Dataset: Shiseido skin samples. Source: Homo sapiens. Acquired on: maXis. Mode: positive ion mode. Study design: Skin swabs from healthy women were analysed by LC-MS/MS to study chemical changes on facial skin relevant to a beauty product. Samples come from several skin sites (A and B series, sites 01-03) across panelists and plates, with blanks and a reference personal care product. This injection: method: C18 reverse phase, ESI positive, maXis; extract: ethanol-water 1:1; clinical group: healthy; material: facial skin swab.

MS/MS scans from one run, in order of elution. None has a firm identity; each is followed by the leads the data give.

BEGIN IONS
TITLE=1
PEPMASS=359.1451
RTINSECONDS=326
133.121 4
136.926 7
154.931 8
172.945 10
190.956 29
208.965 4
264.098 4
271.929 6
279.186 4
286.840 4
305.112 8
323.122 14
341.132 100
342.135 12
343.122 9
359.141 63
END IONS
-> Precursor loses H2O to 341.132, 2 H2O to 323.122.

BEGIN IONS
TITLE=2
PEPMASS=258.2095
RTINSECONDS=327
76.039 100 C2H6NO2+
83.021 4
85.101 8 C6H13+
95.085 9 C7H11+
97.101 11 C7H13+
105.049 8
109.104 10
165.160 9
183.173 51 C12H23O+ loss of C2H5NO2
183.198 7
196.110 5
213.207 8
230.206 10
241.076 8
248.141 12
258.206 95 precursor
END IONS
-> [M+H]+ of C14H27NO3; probably N-Lauroylglycine, CCCCCCCCCCCC(=O)NCC(=O)O or a near isomer. Likely class: Carboxylic acids and derivatives. Estimated probability 0.86.
Candidates for C14H27NO3 [M+H]+, with the chance of each: N-Lauroylglycine, CCCCCCCCCCCC(=O)NCC(=O)O 86%; none of these 14%

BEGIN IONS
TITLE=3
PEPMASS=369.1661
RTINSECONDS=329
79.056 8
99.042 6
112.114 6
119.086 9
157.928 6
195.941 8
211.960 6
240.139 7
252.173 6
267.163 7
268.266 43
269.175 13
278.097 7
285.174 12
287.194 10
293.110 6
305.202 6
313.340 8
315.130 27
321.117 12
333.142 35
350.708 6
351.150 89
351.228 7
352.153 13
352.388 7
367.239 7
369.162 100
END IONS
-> Precursor loses 2 H2O to 333.142. By mass alone: 79.056 C6H7+.

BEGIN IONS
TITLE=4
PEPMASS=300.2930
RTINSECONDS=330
95.087 2 C7H11+
104.070 2 C4H10NO2+
183.159 1
184.122 1
194.912 1
199.127 1
201.145 1
214.022 1
214.941 1
237.102 1
247.095 1
248.092 1
252.273 2
253.290 1
254.248 1 C16H32NO+ loss of C2H6O
264.272 1
270.164 1
270.920 1
272.278 1
282.279 14 C18H36NO+ loss of H2O
282.343 1
283.279 2
290.942 1
300.290 100 precursor
END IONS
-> Ion formula probably C18H38NO2+. Estimated probability 0.84.

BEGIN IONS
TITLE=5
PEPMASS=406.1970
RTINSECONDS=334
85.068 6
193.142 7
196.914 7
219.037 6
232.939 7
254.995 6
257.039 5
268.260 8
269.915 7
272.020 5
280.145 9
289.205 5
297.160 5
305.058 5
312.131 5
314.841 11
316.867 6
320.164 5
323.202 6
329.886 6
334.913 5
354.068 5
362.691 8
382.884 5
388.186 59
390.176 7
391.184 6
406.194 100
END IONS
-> Tentative formulas, best first: C20H28N3O6+ (score 0.30, explains 45%). Precursor loses H2O to 388.186.

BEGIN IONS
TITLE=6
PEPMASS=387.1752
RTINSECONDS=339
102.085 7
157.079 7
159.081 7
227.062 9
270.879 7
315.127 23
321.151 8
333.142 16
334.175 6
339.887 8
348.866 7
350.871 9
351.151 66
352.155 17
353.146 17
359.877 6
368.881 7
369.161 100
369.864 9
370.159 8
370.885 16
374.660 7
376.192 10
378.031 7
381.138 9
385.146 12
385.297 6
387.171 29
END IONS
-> Tentative formulas, best first: C21H24FN2O4+ (score 0.33, explains 57%); C21H27N2O3S+ (score 0.11, explains 51%); C24H23N2O3+ (score 0.10, explains 51%). Precursor loses 2 H2O to 351.151, 3 H2O to 333.142.

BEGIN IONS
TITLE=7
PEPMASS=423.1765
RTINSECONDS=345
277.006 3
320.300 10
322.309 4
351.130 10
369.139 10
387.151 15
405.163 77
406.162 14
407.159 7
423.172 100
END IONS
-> Tentative formulas, best first: C18H28N2NaO8+ (score 0.12, explains 61%). Precursor loses H2O to 405.163.

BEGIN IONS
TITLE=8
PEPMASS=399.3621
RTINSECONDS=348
296.295 100 C19H38NO+
297.298 18
399.359 19 precursor
END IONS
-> [M+H]+ of C23H46N2O3; probably pendecamaine, CCCCCCCCCCCCCCCC(=O)NCCC[N+](C)(C)CC(=O)[O-] or a near isomer. Likely class: Carboxylic acids and derivatives. Estimated probability 0.80.
Candidates for C23H46N2O3 [M+H]+, with the chance of each: pendecamaine, CCCCCCCCCCCCCCCC(=O)NCCC[N+](C)(C)CC(=O)[O-] 80%; none of these 20%

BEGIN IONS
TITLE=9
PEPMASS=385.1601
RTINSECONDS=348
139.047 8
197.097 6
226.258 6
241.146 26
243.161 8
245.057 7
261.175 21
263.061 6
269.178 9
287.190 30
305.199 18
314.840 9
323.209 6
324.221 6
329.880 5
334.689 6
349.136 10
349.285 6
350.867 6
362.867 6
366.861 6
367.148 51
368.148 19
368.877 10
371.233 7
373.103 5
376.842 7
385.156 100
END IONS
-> Tentative formulas, best first: C21H25N2O3S+ (score 0.12, explains 63%). Precursor loses H2O to 367.148, 2 H2O to 349.136.

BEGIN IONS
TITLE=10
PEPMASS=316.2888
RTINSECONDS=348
240.233 100 C15H30NO+ loss of C3H8O2
241.236 15
END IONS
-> Ion formula probably C18H38NO3+. This scan alone may not settle the call. Estimated probability 0.65.
Candidates for C18H37NO3 [M+H]+, with the chance of each: N,N-bis(2-hydroxyethyl)tetradecanamide, CCCCCCCCCCCCCC(=O)N(CCO)CCO 21%; none of these 79%

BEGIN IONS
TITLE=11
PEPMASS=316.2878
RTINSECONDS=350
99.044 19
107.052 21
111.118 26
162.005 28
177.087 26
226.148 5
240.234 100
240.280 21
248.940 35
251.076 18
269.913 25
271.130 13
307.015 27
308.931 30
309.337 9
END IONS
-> Ion formula probably C18H38NO3+. This scan alone may not settle the call.

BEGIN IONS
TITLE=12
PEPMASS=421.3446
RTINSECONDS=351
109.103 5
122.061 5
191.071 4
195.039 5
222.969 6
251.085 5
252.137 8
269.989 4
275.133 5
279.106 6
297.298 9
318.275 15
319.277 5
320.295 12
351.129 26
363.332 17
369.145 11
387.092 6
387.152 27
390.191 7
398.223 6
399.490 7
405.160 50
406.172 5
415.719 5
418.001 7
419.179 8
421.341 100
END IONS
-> Ion formula probably C23H46N2NaO3+. This ion alone may not settle the call.

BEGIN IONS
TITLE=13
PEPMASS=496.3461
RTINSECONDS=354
104.107 20 C5H14NO+
184.073 77 C5H15NO4P+
185.069 3
227.198 4
249.178 3
258.107 6
375.716 3
478.334 5 C24H49NO6P+ loss of H2O
496.340 100 precursor
END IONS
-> Ion formula probably C24H51NO7P+. This scan alone may not settle the call. Estimated probability 0.83.

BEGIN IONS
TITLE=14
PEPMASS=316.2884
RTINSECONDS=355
88.077 4 C4H10NO+
106.087 73 C4H12NO2+
149.039 4
185.020 4
185.131 4
193.193 4
221.925 4
240.899 5
243.139 6
255.230 9 C16H31O2+ loss of C2H7NO
256.233 4
257.236 4
260.899 5
277.075 4
279.233 5
290.891 5
298.272 14 C18H36NO2+ loss of H2O
300.914 3
314.217 6
316.285 100 precursor
END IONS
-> Ion formula probably C18H38NO3+. This scan alone may not settle the call. Estimated probability 0.70.
Candidates for C18H37NO3 [M+H]+, with the chance of each: N,N-bis(2-hydroxyethyl)tetradecanamide, CCCCCCCCCCCCCC(=O)N(CCO)CCO 22%; none of these 78%

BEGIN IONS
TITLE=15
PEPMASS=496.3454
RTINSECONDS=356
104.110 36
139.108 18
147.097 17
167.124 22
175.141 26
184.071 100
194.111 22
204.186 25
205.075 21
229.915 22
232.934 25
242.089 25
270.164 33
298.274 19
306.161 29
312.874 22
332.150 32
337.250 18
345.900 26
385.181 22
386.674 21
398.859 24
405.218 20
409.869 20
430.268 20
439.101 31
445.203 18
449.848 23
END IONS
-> Ion formula probably C24H51NO7P+. This scan alone may not settle the call.

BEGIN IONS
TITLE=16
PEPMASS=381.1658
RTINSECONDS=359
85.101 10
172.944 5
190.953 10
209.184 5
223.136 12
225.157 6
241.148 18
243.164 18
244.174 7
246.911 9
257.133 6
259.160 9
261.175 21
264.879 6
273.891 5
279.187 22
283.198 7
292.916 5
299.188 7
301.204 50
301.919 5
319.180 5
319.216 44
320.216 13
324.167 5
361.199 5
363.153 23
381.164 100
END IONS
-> Precursor loses H2O to 363.153. By mass alone: 85.101 C6H13+.

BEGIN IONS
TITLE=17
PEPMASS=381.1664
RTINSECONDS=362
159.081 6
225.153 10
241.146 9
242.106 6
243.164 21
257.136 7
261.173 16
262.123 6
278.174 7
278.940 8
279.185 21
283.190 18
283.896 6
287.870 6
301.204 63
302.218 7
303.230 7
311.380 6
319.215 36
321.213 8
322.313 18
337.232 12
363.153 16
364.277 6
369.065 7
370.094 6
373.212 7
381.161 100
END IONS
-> Precursor loses H2O to 363.153, H3PO4 to 283.190.

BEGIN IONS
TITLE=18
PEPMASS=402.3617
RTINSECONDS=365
283.263 88 C18H35O2+
284.265 17
402.358 100 precursor
END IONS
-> [M]+ of C23H48NO4; probably 2-hexadecanoyloxyethyl-bis(2-hydroxyethyl)-methylazanium, CCCCCCCCCCCCCCCC(=O)OCC[N+](C)(CCO)CCO or a near isomer. Estimated probability 0.70.
Candidates, with the chance of each: 2-hexadecanoyloxyethyl-bis(2-hydroxyethyl)-methylazanium, CCCCCCCCCCCCCCCC(=O)OCC[N+](C)(CCO)CCO as [M]+ 70%; 2-[2-[2-(methylamino)ethoxy]ethoxy]ethyl hexadecanoate, CCCCCCCCCCCCCCCC(=O)OCCOCCOCCNC as [M+H]+ 3%; none of these 27%

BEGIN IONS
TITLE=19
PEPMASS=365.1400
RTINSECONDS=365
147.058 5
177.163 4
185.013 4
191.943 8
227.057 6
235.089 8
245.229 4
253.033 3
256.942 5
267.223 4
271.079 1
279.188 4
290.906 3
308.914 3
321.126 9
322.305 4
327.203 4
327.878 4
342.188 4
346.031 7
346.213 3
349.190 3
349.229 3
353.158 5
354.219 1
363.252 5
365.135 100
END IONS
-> Ion formula probably C20H22NaO5+. This ion alone may not settle the call.
